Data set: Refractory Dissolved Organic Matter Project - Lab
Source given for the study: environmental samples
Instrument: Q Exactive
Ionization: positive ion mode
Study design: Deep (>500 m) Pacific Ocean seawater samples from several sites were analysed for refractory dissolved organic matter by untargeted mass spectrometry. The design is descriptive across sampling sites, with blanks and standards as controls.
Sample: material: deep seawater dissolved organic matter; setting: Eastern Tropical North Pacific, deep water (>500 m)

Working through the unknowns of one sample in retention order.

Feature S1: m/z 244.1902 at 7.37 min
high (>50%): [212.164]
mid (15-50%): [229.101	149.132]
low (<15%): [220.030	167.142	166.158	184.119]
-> C13H26NO3+; most likely C13H25NO3 as [M+H]+. No structure assigned. Estimated probability 0.86.
Fragment ions: m/z 149.132 C11H17+; m/z 166.158 C11H20N+; m/z 167.142 C11H19O+; m/z 212.164 C12H22NO2+

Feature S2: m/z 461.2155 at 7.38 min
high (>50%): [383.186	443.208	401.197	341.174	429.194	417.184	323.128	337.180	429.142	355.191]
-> Ion formula probably C25H33O8+.

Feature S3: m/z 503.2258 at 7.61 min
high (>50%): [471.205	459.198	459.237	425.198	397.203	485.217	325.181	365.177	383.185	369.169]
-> Ion formula probably C27H35O9+. Estimated probability 0.79.
Fragment ions: m/z 369.169 C22H25O5+; m/z 383.185 C23H27O5+; m/z 459.237 C26H35O7+; m/z 485.217 C27H33O8+

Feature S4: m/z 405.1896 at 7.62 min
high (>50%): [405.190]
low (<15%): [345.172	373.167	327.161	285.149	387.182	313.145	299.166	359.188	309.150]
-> Ion formula C22H29O7+; adduct and structure open. A better scan would help confirm this.

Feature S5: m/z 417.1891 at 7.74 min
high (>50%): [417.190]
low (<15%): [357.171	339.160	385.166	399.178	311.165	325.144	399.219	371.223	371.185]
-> Neutral losses: H2O to 399.178.

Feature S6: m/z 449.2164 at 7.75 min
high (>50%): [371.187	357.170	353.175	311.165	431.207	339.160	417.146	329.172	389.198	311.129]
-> Ion formula C24H33O8+; adduct and structure open. A better scan would help confirm this.

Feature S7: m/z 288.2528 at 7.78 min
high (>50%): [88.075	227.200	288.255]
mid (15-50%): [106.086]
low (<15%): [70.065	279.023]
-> Formula candidates: C16H34NO3+ (95% of fragment height). If right, neutral C16H33NO3, [M+H]+. Under C16H34NO3+: fragments: 227.200 C14H27O2+, 106.086 C4H12NO2+, 88.075 C4H10NO+, 70.065 C4H8N+. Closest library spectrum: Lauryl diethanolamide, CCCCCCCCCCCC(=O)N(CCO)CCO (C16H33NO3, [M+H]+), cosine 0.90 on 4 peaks; too weak to name it.

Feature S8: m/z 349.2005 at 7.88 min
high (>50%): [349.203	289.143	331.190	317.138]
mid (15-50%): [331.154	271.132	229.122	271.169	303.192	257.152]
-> C20H29O5+; most likely C20H28O5 as [M+H]+. No structure assigned. Estimated probability 0.83.
Fragment ions: m/z 229.122 C15H17O2+; m/z 257.152 C17H21O2+; m/z 271.132 C17H19O3+; m/z 271.169 C18H23O2+; m/z 289.143 C17H21O4+; m/z 331.190 C20H27O4+; m/z 349.203 precursor

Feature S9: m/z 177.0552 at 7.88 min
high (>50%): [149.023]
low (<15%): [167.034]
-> Tentatively Monoethyl phthalate, CCOC(=O)c1ccccc1C(=O)O (C10H10O4, [M+H-H2O]+). Estimated probability 0.57.
Candidates for C10H10O4 [M+H-H2O]+, with the chance of each: Monoethyl phthalate, CCOC(=O)c1ccccc1C(=O)O (0.57); none of these (0.43)
Fragment ions: m/z 149.023 C8H5O3+

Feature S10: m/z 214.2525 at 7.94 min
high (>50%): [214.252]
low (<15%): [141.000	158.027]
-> Ion formula probably C14H32N+.

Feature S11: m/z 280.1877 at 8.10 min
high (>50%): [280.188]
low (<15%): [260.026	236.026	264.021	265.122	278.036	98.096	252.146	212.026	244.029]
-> Ion formula C14H27NNaO3+; adduct and structure open. This ion alone may not settle the call.

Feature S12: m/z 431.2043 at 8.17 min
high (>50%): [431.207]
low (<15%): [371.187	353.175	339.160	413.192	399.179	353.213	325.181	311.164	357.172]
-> Ion formula C24H31O7+; adduct and structure open. A better scan would help confirm this.

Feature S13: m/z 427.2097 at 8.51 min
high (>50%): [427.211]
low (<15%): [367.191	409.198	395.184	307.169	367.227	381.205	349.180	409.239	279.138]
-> Ion formula probably C25H31O6+. Estimated probability 0.78.
Fragment ions: m/z 279.138 C19H19O2+; m/z 307.169 C21H23O2+; m/z 367.191 C23H27O4+; m/z 381.205 C24H29O4+; m/z 395.184 C24H27O5+; m/z 427.211 precursor

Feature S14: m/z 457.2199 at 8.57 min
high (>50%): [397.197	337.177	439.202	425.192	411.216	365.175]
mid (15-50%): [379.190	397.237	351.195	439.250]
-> Ion formula probably C26H33O7+. Estimated probability 0.57.
Candidates for C26H32O7 [M+H]+, with the chance of each: Berkeleydione, C=C1C2(C)CC3C(C)=C4CC(=O)OC(C)(C)C4=CCC3(C)C1(C(=O)OC)C(=O)C(C)(O)C2=O (0.38); Dhilirolide F, C=C1C2(C)CC3C(C)=C4CC(=O)OC(C)(C)C4=CCC3(C)C1(C(=O)OC)C(O)(C(C)=O)C2=O (0.07); none of these (0.55)
Fragment ions: m/z 351.195 C23H27O3+; m/z 379.190 C24H27O4+; m/z 411.216 C25H31O5+

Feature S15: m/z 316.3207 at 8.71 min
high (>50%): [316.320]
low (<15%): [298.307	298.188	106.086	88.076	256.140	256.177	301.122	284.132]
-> Ion formula probably C19H42NO2+.
